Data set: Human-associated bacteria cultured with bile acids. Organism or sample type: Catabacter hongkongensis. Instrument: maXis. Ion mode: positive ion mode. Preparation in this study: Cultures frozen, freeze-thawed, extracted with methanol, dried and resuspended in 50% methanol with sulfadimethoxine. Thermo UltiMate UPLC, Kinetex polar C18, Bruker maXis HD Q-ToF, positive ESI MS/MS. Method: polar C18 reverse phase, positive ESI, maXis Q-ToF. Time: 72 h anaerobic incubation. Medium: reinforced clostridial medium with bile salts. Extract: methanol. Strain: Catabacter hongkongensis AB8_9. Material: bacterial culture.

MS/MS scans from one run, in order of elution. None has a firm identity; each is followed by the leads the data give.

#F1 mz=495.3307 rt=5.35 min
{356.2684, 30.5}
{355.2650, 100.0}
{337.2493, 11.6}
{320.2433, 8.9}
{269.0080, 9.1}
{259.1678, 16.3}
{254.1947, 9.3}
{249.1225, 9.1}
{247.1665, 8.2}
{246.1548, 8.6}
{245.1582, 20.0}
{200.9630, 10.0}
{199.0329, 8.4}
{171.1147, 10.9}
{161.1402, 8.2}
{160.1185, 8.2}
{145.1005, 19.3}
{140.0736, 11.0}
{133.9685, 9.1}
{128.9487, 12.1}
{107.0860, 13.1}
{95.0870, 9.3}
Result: By mass alone: 161.1402 C6H17N4O+, 145.1005 C11H13+, 107.0860 C8H11+. Formula: undetermined. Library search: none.

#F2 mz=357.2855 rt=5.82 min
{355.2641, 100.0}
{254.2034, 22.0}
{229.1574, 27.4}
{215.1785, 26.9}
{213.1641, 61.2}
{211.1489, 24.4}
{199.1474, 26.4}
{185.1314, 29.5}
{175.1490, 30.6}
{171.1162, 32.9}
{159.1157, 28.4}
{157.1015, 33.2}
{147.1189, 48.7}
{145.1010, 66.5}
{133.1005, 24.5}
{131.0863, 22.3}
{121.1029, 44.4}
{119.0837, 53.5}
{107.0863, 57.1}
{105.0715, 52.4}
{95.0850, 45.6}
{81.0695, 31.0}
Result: By mass alone: 157.1015 C12H13+, 145.1010 C11H13+, 133.1005 C10H13+, 131.0863 C10H11+, 107.0863 C8H11+, 95.0850 C7H11+, 81.0695 C6H9+. Formula: undetermined. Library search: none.

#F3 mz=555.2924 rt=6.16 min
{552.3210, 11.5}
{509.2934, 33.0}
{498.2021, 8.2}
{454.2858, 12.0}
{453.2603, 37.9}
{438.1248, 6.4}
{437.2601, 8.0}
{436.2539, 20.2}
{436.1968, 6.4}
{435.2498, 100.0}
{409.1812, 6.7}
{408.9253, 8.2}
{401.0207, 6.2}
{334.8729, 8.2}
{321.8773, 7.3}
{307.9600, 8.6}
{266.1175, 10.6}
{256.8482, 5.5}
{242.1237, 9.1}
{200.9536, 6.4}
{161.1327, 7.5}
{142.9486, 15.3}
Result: Best ion formula, uncertain: C30H44NaO8+.
Annotated peaks: 161.1327: C12H17+; 409.1812: C19H30NaO8+ (C11H14 lost); 435.2498: C26H36NaO4+ (C4H8O4 lost); 453.2603: C26H38NaO5+ (C4H6O3 lost)

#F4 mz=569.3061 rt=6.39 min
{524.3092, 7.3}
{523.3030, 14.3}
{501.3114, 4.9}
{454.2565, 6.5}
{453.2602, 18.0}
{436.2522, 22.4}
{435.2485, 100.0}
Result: Candidate ion formulas, none certain: C28H45N2O10+ (84% of fragment height). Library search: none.

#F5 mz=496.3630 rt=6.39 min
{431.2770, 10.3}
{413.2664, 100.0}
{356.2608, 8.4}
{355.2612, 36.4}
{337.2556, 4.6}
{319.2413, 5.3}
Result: Composition C28H50NO6+; not identified further. Another ion of the same compound would help confirm this. Some main peaks are unassigned, so the spectrum may be mixed.

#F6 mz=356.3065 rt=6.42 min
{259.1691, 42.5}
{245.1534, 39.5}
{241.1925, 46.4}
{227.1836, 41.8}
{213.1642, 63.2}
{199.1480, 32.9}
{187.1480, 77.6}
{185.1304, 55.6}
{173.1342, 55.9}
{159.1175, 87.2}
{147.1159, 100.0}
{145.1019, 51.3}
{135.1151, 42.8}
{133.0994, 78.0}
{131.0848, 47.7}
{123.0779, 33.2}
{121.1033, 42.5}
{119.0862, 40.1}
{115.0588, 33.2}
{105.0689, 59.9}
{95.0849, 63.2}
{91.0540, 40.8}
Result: By mass alone: 159.1175 C12H15+, 147.1159 C11H15+, 145.1019 C11H13+, 131.0848 C10H11+, 119.0862 C9H11+, 95.0849 C7H11+, 91.0540 C7H7+. Possible markers: 91.0540 (benzyl or tropylium). Formula: undetermined. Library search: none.

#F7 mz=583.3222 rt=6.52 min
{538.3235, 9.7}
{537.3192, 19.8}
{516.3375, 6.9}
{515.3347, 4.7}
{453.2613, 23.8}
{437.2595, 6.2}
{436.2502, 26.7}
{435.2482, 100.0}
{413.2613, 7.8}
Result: Candidate ion formulas, none certain: C29H47N2O10+ (78% of fragment height). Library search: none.

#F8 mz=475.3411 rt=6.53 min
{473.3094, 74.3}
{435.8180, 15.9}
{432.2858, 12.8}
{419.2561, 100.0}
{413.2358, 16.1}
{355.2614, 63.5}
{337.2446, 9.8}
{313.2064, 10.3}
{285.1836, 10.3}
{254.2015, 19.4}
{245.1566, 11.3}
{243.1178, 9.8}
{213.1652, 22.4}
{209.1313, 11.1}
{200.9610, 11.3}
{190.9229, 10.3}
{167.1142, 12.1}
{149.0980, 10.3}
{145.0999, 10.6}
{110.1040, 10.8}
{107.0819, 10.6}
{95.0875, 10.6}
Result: Best ion formula, uncertain: C29H47O5+. Some main peaks are unassigned, so the spectrum may be mixed.

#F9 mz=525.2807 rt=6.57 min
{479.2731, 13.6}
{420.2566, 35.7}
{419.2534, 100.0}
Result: Precursor loses CH2O2 to 479.2731. Candidate ion formulas, none certain: C26H41N2O9+ (86% of fragment height). If right, neutral C26H40N2O9, [M+H]+. Assuming C26H41N2O9+: main product ions: 479.2731 C25H39N2O7+, 419.2534 C23H35N2O5+. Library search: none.
